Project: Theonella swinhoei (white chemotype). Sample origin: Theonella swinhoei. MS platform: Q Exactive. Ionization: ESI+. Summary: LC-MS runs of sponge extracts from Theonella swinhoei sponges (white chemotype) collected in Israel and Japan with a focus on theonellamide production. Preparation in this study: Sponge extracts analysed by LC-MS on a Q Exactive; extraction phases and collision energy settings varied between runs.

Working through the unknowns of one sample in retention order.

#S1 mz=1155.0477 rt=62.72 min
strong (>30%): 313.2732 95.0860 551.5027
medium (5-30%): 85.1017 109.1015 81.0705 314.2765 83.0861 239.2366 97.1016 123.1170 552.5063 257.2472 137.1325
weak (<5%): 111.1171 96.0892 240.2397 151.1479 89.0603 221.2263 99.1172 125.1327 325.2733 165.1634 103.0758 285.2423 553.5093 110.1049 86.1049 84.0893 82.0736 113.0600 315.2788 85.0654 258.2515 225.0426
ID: Small ions: 123.1170 C9H15+, 109.1015 C8H13+, 97.1016 C7H13+, 95.0860 C7H11+, 85.1017 C6H13+, 83.0861 C6H11+, 81.0705 C6H9+.

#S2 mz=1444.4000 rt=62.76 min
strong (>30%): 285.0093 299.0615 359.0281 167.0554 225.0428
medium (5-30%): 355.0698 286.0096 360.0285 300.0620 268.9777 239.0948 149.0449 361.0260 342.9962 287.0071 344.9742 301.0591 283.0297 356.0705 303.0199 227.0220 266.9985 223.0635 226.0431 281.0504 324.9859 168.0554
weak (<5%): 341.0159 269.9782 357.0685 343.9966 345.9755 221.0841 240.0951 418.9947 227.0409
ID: Likely siloxane background ion. (p = 0.95)

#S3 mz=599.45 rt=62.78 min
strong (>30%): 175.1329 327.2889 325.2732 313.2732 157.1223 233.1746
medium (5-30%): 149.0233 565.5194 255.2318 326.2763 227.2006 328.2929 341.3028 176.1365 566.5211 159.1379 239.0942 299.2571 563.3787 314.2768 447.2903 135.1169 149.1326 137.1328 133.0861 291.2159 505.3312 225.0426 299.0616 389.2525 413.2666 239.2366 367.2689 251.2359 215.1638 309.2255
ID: Small ions: 137.1328 C10H17+, 135.1169 C10H15+.

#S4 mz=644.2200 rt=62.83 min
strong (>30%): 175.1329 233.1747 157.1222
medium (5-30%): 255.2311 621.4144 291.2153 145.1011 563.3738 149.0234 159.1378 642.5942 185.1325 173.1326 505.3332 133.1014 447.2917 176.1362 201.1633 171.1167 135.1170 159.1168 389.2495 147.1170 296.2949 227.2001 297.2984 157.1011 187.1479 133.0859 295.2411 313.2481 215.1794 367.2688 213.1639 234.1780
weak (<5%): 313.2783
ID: Small ions: 135.1170 C10H15+.

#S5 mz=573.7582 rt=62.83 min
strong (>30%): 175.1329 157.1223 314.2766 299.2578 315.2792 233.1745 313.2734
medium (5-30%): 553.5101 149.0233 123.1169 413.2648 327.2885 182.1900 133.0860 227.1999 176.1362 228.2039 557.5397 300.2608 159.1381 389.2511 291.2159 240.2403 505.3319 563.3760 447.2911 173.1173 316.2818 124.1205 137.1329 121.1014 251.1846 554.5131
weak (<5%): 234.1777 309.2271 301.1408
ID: Small ions: 137.1329 C10H17+, 123.1169 C9H15+, 121.1014 C9H13+.

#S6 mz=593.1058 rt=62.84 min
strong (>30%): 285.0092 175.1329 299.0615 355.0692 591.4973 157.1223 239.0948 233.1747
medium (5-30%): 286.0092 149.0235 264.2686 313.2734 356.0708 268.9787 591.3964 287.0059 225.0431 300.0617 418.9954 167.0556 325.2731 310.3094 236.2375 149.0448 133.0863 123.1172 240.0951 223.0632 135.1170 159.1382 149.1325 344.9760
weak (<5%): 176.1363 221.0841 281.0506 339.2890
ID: Likely siloxane background ion. (p = 0.95)

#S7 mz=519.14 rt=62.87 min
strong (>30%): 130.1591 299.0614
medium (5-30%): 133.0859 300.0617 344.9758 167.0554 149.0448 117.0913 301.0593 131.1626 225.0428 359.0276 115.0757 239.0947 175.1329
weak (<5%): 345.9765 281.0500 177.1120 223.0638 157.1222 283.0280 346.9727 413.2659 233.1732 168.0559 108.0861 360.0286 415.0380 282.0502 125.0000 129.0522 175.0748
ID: Small ions: 130.1591 C8H20N+, 117.0913 C6H13O2+, 115.0757 C6H11O2+.

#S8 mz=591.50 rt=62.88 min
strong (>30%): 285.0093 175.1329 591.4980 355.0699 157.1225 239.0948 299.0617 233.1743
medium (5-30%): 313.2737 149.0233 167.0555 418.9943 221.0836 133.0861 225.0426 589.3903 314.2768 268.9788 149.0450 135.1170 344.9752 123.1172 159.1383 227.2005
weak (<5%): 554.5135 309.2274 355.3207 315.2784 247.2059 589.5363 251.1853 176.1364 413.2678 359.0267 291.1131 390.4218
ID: Small ions: 135.1170 C10H15+, 123.1172 C9H15+.

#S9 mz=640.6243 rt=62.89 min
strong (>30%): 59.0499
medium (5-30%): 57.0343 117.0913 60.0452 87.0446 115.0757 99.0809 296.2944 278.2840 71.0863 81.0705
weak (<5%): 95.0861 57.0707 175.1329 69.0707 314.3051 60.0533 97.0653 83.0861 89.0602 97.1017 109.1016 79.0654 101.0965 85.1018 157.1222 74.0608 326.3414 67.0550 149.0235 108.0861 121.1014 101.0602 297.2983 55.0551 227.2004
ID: Small ions: 117.0913 C6H13O2+, 115.0757 C6H11O2+, 99.0809 C6H11O+, 87.0446 C4H7O2+, 81.0705 C6H9+, 71.0863 C5H11+, 60.0452 C2H6NO+, 59.0499 C3H7O+, 57.0343 C3H5O+.

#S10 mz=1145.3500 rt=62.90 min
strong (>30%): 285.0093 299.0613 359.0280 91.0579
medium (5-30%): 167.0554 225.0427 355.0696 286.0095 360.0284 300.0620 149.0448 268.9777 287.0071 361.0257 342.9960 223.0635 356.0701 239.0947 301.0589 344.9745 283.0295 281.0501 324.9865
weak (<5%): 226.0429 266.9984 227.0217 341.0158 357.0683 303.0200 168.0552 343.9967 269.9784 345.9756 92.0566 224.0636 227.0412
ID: Likely siloxane background ion. (p = 0.95)

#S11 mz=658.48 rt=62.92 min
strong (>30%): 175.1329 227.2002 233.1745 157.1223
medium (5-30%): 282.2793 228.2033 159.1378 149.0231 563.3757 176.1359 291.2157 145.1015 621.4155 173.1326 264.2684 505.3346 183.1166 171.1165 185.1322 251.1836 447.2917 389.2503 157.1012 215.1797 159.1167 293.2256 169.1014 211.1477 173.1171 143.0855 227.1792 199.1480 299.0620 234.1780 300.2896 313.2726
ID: Small ions: 169.1014 C13H13+, 145.1015 C11H13+.

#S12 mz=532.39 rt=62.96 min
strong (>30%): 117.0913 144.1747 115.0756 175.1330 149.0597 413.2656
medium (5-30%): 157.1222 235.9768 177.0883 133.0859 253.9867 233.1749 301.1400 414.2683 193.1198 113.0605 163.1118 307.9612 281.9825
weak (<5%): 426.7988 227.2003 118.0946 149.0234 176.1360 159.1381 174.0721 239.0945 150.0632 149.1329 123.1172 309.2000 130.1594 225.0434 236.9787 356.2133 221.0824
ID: Small ions: 117.0913 C6H13O2+, 115.0756 C6H11O2+, 113.0605 C6H9O2+.

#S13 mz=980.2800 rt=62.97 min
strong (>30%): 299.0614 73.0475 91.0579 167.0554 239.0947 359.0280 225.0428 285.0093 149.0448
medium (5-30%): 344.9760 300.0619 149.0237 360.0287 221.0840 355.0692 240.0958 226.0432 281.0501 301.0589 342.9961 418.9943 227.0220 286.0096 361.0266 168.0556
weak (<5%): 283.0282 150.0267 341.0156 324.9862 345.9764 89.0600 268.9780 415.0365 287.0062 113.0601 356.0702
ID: Likely siloxane background ion. (p = 0.95)

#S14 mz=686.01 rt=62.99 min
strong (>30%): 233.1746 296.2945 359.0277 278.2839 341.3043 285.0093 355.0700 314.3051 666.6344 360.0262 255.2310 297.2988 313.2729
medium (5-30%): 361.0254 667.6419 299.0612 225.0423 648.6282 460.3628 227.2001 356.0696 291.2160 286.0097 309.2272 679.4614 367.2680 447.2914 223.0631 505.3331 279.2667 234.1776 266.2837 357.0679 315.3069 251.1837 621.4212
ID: Likely siloxane background ion. (p = 0.95)

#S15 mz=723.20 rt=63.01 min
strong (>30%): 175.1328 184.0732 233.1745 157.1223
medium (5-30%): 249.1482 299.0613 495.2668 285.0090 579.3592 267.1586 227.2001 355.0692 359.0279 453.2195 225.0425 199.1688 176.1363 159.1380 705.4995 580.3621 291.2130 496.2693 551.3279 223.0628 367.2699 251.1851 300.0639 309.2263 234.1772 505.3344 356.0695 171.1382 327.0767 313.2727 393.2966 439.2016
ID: Likely siloxane background ion. A better scan would help confirm this. (p = 0.93)

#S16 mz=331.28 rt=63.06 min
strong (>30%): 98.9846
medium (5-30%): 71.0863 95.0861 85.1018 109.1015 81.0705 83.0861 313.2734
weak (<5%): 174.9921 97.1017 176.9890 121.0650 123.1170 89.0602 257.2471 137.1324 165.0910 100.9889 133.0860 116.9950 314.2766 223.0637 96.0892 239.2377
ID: Small ions: 109.1015 C8H13+, 95.0861 C7H11+, 85.1018 C6H13+, 83.0861 C6H11+, 81.0705 C6H9+, 71.0863 C5H11+.
